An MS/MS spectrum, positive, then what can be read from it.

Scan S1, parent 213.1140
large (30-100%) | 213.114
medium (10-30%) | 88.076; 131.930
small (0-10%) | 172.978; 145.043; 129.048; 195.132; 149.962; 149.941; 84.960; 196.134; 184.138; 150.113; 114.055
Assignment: Ion formula probably C12H13N4+. This ion alone may not settle the call. Elutes at 8.5 min.

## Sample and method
Instrument: Q Exactive
Study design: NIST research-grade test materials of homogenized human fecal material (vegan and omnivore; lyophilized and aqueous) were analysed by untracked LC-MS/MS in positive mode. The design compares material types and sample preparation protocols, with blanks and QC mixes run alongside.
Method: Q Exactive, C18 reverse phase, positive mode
Run type: blank
Project: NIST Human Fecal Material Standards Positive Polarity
